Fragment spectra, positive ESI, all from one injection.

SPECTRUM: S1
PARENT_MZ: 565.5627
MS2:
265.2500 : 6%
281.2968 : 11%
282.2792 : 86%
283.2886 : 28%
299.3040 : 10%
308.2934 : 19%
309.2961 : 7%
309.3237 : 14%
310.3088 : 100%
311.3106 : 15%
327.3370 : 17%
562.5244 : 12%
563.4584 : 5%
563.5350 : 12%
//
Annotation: [M+H]+ of C36H72N2O2; probably N-[2-(hexadecanoylamino)ethyl]octadecanamide, CCCCCCCCCCCCCCCCCC(=O)NCCNC(=O)CCCCCCCCCCCCCCC or a near isomer. Likely class: Fatty Acyls. A better scan would help confirm this. Estimated probability 0.72. Retention 9.4 min.
Possible structures for C36H72N2O2 [M+H]+ (probability): N-[2-(hexadecanoylamino)ethyl]octadecanamide, CCCCCCCCCCCCCCCCCC(=O)NCCNC(=O)CCCCCCCCCCCCCCC (0.72) | none of these (0.28)
Peak assignments: 327.3370 C20H43N2O+ | 310.3088 C20H40NO+ | 308.2934 C20H38NO+ | 299.3040 C18H39N2O+ | 282.2792 C18H36NO+

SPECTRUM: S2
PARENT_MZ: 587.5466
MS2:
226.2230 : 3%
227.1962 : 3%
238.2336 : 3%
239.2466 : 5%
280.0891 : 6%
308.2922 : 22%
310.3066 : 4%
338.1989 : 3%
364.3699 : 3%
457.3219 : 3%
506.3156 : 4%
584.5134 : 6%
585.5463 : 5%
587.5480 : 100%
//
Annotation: Best ion formula, uncertain: C36H72N2NaO2+. Another ion of the same compound would help confirm this. Retention 9.5 min.

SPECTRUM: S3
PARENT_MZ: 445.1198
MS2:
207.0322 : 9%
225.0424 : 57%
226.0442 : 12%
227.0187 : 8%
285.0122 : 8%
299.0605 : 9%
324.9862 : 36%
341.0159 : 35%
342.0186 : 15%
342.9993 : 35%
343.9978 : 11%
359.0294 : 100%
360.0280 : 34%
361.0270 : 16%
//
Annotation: Reads as siloxane background ion. Estimated probability 0.95. Retention 9.6 min.

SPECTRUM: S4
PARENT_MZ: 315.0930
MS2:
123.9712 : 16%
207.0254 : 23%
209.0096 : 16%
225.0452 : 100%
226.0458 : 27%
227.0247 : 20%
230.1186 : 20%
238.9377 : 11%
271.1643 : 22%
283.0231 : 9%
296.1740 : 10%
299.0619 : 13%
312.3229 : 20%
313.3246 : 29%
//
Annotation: Reads as siloxane background ion. A better scan would help confirm this. Estimated probability 0.93. Retention 9.6 min.

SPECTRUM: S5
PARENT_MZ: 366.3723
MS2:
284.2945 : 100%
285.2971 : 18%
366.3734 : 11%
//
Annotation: [M+H]+ of C24H47NO; a weak lead is N-cyclohexyloctadecanamide, CCCCCCCCCCCCCCCCCC(=O)NC1CCCCC1 or something close to it. Estimated probability 0.66. Retention 9.7 min.
Possible structures for C24H47NO [M+H]+ (probability): N-cyclohexyloctadecanamide, CCCCCCCCCCCCCCCCCC(=O)NC1CCCCC1 (0.66) | none of these (0.34)
Peak assignments: 366.3734 C24H48NO+ precursor | 284.2945 C18H38NO+ loss of C6H10

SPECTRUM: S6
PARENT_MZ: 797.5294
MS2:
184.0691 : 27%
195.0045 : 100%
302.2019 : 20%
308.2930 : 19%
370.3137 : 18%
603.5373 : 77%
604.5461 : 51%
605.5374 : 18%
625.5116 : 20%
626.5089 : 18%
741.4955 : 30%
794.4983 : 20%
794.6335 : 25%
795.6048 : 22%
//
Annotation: C42H79NaO10P+; most likely C42H79O10P as [M+Na]+. No structure assigned. Retention 9.7 min.

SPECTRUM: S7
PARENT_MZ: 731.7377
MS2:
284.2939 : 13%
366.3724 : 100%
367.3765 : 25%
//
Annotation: Best ion formula, uncertain: C48H95N2O2+. Estimated probability 0.78. Retention 9.7 min.
Peak assignments: 366.3724 C24H48NO+ | 284.2939 C18H38NO+

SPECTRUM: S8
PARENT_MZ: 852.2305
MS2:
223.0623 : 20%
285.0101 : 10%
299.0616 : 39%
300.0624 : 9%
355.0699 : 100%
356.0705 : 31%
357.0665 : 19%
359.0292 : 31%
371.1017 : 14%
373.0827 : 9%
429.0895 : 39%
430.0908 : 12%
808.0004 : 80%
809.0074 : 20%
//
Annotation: Reads as siloxane background ion. Estimated probability 0.95. Retention 9.7 min.

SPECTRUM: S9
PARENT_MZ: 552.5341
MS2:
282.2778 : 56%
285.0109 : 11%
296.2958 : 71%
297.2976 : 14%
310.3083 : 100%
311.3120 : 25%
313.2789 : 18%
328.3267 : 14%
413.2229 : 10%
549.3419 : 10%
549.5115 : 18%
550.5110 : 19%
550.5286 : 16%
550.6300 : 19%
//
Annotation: Best ion formula, uncertain: C35H70NO3+. Retention 9.7 min.

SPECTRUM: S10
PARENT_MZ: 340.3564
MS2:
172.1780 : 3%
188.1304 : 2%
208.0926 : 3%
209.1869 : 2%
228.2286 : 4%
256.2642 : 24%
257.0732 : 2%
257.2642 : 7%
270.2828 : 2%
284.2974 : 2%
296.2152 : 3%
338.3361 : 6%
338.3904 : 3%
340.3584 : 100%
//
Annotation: Best ion formula, uncertain: C22H46NO+. Retention 9.8 min.

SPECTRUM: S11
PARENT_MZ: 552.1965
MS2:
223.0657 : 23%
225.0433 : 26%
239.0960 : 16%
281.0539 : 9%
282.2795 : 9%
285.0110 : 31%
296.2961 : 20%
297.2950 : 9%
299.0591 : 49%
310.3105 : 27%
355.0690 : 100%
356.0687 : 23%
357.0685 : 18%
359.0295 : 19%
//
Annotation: Reads as siloxane background ion. Estimated probability 0.95. Retention 9.8 min.

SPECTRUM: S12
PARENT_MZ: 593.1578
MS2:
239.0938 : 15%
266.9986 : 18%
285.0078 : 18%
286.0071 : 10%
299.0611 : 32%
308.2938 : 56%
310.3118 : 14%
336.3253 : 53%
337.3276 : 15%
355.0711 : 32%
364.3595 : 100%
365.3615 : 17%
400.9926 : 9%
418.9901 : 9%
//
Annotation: Reads as siloxane background ion. A better scan would help confirm this. Estimated probability 0.93. Retention 9.9 min.

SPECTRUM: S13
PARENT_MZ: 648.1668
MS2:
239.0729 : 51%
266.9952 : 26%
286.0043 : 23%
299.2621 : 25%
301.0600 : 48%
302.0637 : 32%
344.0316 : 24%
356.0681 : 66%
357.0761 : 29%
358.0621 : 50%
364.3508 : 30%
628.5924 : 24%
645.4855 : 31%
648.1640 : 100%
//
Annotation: Formula candidates: C28H30N3O15+, score 0.10. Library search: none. Retention 9.9 min.

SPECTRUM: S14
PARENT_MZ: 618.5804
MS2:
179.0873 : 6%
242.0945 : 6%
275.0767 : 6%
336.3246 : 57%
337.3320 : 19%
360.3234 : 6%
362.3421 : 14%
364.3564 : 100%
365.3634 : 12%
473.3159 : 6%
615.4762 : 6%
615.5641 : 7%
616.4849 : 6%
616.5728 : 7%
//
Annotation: Best ion formula, uncertain: C40H76NO3+. A better scan would help confirm this. Estimated probability 0.79. Retention 9.9 min.
Peak assignments: 364.3564 C24H46NO+ | 362.3421 C24H44NO+ | 336.3246 C22H42NO+

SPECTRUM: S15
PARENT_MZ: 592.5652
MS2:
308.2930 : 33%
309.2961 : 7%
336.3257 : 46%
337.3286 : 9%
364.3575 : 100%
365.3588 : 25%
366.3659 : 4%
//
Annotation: C38H74NO3+; most likely C38H73NO3 as [M+H]+. No structure assigned. Estimated probability 0.73. Retention 9.9 min.
Peak assignments: 364.3575 C24H46NO+ | 336.3257 C22H42NO+

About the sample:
Instrument: maXis
Study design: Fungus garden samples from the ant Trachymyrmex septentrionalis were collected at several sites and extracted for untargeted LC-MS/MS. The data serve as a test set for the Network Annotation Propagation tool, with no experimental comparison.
Method: C18 reversed phase, ESI, maXis Q-TOF
Run type: blank
Project: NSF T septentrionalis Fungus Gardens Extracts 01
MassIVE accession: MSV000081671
